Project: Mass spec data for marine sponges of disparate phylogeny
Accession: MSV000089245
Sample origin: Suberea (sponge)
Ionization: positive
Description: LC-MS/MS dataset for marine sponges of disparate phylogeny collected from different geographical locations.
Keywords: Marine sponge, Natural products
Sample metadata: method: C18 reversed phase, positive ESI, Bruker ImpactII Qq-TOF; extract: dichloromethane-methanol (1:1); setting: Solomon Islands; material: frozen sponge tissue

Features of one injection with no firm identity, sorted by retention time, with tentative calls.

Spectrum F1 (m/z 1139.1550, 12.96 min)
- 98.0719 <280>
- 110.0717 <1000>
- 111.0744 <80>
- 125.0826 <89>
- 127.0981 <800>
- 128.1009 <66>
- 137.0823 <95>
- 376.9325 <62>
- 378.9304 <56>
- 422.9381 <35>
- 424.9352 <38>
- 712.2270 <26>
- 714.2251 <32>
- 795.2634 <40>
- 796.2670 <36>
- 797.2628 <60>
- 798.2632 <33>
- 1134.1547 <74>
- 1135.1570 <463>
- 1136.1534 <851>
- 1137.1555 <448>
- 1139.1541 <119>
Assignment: Low-mass fragments fit 127.0981 C5H11N4+, 125.0826 C5H9N4+, 110.0717 C5H8N3+.

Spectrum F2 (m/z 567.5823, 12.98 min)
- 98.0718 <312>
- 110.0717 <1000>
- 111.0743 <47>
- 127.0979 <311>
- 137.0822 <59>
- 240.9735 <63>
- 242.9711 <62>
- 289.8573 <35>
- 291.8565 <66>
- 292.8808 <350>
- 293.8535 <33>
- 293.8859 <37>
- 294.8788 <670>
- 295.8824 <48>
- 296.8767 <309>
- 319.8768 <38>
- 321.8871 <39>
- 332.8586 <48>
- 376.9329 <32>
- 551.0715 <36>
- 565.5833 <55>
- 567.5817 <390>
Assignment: Reads as inorganic or metal-containing ion. Confidence 0.80.

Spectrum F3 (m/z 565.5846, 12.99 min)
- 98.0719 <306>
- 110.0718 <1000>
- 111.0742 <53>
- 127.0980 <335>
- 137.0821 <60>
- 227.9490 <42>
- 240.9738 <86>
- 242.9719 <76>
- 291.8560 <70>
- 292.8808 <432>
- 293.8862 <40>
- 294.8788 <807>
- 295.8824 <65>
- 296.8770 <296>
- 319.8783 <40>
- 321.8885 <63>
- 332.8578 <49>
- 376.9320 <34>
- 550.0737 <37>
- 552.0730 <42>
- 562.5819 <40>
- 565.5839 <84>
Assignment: Reads as inorganic or metal-containing ion. Confidence 0.80.

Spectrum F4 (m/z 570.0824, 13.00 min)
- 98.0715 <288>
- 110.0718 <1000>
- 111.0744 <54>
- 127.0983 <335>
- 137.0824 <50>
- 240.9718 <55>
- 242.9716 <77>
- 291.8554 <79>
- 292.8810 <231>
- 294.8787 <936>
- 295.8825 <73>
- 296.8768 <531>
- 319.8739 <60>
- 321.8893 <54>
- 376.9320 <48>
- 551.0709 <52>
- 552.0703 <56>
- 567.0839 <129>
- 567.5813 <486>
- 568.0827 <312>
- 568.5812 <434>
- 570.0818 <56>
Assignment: Reads as inorganic or metal-containing ion. Confidence 0.80.

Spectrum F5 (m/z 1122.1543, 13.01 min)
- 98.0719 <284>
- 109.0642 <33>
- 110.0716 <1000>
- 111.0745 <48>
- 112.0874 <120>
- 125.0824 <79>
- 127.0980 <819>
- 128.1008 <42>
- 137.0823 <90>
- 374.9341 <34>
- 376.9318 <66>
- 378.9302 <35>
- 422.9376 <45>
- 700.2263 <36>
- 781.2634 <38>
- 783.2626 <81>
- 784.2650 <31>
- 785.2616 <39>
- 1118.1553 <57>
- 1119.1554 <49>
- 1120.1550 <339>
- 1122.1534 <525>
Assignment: Low-mass fragments fit 127.0980 C5H11N4+, 125.0824 C5H9N4+, 112.0874 C5H10N3+, 110.0716 C5H8N3+.

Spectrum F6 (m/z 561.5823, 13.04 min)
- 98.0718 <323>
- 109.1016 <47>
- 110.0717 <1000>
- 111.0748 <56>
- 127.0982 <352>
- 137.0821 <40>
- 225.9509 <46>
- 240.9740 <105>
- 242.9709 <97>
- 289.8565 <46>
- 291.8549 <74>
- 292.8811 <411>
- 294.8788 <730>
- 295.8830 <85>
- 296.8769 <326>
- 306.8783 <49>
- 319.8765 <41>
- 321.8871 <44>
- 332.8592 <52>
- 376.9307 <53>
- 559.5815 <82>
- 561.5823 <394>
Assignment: Reads as inorganic or metal-containing ion. Confidence 0.80.

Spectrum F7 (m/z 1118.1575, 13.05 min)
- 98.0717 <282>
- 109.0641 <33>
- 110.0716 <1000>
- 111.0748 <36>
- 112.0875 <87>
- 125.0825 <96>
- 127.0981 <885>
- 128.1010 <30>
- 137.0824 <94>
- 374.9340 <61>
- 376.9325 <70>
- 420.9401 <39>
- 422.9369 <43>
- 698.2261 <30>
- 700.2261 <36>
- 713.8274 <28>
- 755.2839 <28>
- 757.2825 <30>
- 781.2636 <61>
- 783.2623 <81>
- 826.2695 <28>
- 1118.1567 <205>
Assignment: Low-mass fragments fit 137.0824 C6H9N4+, 127.0981 C5H11N4+, 125.0825 C5H9N4+, 110.0716 C5H8N3+, 98.0717 C4H8N3+.

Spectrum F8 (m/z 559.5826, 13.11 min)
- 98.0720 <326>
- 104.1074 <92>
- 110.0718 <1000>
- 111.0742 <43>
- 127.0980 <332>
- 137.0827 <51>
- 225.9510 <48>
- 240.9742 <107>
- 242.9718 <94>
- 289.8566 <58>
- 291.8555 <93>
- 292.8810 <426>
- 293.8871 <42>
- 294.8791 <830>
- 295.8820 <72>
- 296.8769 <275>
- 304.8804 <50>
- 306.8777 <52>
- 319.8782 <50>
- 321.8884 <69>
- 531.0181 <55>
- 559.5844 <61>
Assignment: Reads as inorganic or metal-containing ion. Confidence 0.80.

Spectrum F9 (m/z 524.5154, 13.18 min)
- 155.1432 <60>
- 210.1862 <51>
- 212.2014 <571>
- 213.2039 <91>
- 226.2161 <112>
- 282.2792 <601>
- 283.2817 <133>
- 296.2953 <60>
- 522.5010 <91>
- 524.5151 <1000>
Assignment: Candidate ion formulas, none certain: C32H66N3O2+ 0.36.

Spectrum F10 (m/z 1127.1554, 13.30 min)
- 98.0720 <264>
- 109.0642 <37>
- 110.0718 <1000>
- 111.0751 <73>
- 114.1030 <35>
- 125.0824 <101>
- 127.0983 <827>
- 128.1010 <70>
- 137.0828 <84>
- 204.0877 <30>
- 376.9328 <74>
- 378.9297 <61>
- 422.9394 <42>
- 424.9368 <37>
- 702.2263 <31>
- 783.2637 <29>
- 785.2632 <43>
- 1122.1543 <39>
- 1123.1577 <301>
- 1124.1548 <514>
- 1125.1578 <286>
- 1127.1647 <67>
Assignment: Low-mass fragments fit 137.0828 C6H9N4+, 127.0983 C5H11N4+, 125.0824 C5H9N4+, 110.0718 C5H8N3+.

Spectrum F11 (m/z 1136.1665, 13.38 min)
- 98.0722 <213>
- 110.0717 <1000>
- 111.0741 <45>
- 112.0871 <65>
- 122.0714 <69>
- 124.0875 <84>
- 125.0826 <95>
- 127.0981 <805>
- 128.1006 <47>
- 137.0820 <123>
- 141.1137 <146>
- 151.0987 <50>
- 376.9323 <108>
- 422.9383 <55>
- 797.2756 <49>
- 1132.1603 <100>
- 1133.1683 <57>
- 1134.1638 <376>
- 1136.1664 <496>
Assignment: Low-mass fragments fit 141.1137 C6H13N4+, 127.0981 C5H11N4+, 125.0826 C5H9N4+, 124.0875 C6H10N3+, 122.0714 C6H8N3+, 112.0871 C5H10N3+, 110.0717 C5H8N3+.

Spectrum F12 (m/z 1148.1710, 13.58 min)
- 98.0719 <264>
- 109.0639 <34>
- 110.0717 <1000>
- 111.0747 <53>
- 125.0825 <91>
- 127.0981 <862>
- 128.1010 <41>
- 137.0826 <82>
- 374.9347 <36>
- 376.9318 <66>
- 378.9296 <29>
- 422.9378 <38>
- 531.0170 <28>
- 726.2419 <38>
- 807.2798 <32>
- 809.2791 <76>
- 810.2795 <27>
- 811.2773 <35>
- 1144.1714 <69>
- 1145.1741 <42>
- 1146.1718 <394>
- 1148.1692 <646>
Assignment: Low-mass fragments fit 137.0826 C6H9N4+, 127.0981 C5H11N4+, 125.0825 C5H9N4+, 110.0717 C5H8N3+.

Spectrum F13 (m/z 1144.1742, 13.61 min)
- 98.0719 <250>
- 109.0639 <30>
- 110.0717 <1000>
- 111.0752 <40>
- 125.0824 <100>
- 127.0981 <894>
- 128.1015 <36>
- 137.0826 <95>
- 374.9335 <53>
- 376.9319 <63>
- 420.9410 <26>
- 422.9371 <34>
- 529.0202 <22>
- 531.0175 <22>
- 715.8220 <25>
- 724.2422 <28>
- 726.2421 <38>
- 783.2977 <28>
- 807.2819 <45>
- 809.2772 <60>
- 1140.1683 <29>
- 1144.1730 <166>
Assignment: Low-mass fragments fit 137.0826 C6H9N4+, 127.0981 C5H11N4+, 125.0824 C5H9N4+, 110.0717 C5H8N3+.

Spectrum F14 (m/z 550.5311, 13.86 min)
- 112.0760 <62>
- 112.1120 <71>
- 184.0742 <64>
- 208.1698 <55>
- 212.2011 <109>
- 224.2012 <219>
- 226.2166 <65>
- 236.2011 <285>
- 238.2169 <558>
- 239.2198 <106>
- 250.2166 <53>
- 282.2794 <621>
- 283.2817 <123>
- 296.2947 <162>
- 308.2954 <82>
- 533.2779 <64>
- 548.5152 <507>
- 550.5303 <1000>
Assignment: Low-mass fragments fit 112.1120 C7H14N+, 112.0760 C6H10NO+. Candidate ion formulas, none certain: C34H68N3O2+ 0.20.

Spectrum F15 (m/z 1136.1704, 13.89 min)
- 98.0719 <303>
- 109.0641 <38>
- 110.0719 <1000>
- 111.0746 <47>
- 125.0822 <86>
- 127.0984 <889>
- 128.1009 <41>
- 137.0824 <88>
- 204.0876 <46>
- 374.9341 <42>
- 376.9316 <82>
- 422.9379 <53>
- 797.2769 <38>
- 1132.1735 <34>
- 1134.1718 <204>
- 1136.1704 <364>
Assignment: Low-mass fragments fit 137.0824 C6H9N4+, 127.0984 C5H11N4+, 125.0822 C5H9N4+.

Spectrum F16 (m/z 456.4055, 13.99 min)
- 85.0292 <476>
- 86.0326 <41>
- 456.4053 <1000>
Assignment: Composition C27H54NO4+; not identified further. Likely class: Fatty Acyls. This scan alone may not settle the call. Confidence 0.97.
Fragment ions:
- 456.4053 = precursor
- 85.0292 = C4H5O2+

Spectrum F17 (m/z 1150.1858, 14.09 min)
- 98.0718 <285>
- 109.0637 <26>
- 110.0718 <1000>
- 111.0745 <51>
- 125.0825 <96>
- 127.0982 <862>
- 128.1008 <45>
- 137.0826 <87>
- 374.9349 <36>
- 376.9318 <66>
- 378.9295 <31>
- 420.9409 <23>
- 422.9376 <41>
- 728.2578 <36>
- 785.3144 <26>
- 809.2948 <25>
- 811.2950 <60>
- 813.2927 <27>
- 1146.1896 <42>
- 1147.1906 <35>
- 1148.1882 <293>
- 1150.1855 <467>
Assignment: Low-mass fragments fit 137.0826 C6H9N4+, 127.0982 C5H11N4+, 125.0825 C5H9N4+, 110.0718 C5H8N3+, 98.0718 C4H8N3+.

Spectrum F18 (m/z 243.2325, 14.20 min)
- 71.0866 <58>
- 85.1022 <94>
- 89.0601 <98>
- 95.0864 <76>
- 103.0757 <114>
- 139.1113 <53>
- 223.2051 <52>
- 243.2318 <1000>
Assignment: Tentatively the lipid FA 15:0 (C15H30O2, [M+H]+). Confidence 0.60.
Fragment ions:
- 243.2318 = precursor
- 103.0757 = C5H11O2+ (C10H20 lost)
- 95.0864 = C7H11+ (C8H20O2 lost)
- 85.1022 = C6H13+ (C9H18O2 lost)
- 71.0866 = C5H11+ (C10H20O2 lost)

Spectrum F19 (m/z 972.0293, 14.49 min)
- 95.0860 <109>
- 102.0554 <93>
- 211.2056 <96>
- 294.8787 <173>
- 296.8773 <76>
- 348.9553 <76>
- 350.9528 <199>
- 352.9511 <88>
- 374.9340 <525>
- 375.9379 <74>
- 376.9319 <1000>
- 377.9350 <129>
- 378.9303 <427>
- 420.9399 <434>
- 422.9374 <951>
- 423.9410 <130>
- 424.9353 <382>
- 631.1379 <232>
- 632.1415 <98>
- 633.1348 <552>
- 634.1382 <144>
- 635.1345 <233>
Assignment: Low-mass fragments fit 102.0554 C4H8NO2+, 95.0860 C7H11+.

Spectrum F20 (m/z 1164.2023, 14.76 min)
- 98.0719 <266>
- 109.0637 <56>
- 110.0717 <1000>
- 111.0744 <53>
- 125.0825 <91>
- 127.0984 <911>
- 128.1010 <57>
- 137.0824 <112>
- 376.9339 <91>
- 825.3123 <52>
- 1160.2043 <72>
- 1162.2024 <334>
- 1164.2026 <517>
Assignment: Low-mass fragments fit 137.0824 C6H9N4+, 127.0984 C5H11N4+, 125.0825 C5H9N4+, 110.0717 C5H8N3+.

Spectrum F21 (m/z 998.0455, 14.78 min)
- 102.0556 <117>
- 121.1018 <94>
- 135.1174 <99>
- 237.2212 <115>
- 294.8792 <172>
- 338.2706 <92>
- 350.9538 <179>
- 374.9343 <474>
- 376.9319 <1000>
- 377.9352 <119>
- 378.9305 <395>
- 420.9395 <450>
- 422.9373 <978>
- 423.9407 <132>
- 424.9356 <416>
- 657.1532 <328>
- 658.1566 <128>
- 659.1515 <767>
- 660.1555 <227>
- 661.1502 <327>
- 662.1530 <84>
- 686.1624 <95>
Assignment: Low-mass fragments fit 135.1174 C10H15+, 121.1018 C9H13+, 102.0556 C4H8NO2+.

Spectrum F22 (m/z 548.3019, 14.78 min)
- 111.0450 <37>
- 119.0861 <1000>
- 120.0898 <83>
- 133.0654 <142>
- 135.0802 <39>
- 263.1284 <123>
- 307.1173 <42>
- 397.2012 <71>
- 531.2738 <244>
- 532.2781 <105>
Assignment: C33H42NO6+; most likely C33H38O6 as [M+NH4]+. No structure assigned. This scan alone may not settle the call. Confidence 0.81.
Fragment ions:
- 531.2738 = C33H39O6+ (NH3 lost)
- 397.2012 = C24H29O5+ (C9H13NO lost)
- 307.1173 = C16H19O6+
- 263.1284 = C15H19O4+
- 133.0654 = C9H9O+
- 119.0861 = C9H11+
